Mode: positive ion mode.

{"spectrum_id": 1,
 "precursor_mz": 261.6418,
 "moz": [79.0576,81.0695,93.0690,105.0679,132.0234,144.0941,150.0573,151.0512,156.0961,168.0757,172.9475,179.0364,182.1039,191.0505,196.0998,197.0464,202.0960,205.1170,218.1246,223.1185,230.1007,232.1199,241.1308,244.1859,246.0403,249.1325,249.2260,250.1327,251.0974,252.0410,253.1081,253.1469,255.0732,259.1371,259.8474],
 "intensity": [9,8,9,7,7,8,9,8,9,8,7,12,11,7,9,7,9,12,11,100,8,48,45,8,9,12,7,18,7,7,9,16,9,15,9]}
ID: Formula: undetermined. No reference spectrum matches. Eluted at 4.3 min.

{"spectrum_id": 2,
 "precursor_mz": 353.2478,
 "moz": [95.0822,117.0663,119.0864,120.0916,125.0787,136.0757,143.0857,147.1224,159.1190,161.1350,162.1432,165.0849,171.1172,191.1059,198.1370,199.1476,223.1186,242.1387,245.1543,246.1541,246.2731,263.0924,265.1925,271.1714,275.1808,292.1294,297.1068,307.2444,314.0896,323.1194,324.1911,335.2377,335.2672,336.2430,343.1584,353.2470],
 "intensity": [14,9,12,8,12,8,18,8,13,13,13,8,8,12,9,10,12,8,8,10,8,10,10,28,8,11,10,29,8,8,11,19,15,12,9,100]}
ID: Best ion formula, uncertain: C24H33O2+. Eluted at 4.3 min.

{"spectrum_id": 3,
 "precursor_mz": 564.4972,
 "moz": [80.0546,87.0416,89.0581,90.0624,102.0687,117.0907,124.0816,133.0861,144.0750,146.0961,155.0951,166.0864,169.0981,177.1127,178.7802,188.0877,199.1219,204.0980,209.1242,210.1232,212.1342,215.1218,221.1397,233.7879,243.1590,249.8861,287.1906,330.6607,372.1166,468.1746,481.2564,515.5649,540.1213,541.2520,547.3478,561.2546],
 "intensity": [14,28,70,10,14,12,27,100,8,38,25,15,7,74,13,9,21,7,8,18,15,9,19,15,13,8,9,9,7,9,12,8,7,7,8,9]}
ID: Fragments with one fitting formula: 166.0864 C9H12NO2+, 146.0961 C10H12N+, 133.0861 C6H13O3+, 117.0907 C6H13O2+. Commonly read as 133.0861 (polyethylene glycol unit), though other structures fit. Formula: undetermined. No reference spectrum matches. Eluted at 4.3 min.

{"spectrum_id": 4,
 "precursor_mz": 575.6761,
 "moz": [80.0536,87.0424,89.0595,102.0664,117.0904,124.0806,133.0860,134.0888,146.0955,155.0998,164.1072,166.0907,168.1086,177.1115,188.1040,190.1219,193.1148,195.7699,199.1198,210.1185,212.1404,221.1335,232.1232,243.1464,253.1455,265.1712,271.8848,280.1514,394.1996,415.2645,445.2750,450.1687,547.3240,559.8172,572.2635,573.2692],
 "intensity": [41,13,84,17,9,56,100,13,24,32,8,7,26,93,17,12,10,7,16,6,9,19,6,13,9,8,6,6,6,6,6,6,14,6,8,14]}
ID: Fragments with one fitting formula: 164.1072 C10H14NO+, 146.0955 C10H12N+, 133.0860 C6H13O3+, 89.0595 C4H9O2+. Commonly read as 133.0860 (polyethylene glycol unit), 89.0595 (polyethylene glycol unit), though other structures fit. Formula: undetermined. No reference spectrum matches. Eluted at 4.3 min.

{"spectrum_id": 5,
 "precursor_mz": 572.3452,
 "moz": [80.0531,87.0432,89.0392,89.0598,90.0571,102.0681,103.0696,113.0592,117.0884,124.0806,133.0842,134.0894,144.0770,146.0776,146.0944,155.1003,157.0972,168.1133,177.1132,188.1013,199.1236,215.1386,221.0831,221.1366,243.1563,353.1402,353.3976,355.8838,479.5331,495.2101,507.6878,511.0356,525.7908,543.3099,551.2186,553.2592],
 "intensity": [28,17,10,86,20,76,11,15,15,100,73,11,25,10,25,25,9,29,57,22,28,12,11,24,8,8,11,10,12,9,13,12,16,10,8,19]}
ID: Fragments with one fitting formula: 157.0972 C7H13N2O2+, 89.0598 C4H9O2+, 87.0432 C4H7O2+. Commonly read as 89.0598 (polyethylene glycol unit), though other structures fit. Formula: undetermined. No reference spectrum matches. Eluted at 4.3 min.

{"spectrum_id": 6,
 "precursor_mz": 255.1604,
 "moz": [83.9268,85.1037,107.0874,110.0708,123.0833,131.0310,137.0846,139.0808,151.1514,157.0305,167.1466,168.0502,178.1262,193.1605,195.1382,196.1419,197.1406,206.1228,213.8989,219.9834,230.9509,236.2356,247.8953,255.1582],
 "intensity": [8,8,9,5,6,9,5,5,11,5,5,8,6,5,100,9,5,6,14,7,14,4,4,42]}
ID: Composition C14H23O4+; not identified further. A better scan would help confirm this. Eluted at 4.3 min.
Peak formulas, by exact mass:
  195.1382 C12H19O2+
  255.1582 C14H23O4+ (precursor)

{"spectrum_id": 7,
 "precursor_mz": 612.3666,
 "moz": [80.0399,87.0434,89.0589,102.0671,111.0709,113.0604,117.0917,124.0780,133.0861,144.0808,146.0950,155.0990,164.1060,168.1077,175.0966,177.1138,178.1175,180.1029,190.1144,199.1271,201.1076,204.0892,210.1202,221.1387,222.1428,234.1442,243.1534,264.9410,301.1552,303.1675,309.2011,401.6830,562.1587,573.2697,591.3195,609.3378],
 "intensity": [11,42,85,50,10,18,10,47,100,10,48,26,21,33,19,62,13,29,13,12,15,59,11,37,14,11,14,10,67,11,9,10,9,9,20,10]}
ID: Fragments with one fitting formula: 144.0808 C10H10N+, 133.0861 C6H13O3+, 89.0589 C4H9O2+, 87.0434 C4H7O2+. Commonly read as 133.0861 (polyethylene glycol unit), 89.0589 (polyethylene glycol unit), though other structures fit. Formula: undetermined. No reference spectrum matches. Eluted at 4.3 min.

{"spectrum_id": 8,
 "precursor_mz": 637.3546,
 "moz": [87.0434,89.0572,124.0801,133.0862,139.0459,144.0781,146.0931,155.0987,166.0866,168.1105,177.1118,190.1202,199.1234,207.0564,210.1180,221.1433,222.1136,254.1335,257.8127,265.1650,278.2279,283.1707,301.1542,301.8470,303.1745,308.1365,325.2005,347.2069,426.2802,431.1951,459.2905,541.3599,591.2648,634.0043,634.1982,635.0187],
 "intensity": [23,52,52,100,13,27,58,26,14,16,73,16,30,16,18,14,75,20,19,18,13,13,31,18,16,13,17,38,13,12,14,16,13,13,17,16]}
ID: Fragments with one fitting formula: 166.0866 C9H12NO2+, 133.0862 C6H13O3+, 87.0434 C4H7O2+. Commonly read as 133.0862 (polyethylene glycol unit), though other structures fit. Formula: undetermined. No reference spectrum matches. Eluted at 4.3 min.

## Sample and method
Source: Homo sapiens
Acquired on: impact
Study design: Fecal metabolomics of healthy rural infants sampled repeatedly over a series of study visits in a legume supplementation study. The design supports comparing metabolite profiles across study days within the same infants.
Clinical group: healthy
Material: feces
Method: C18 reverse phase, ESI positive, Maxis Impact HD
Extract: ethanol-water (9:1)
Time: day 2
Data set: Malawi Legume Study
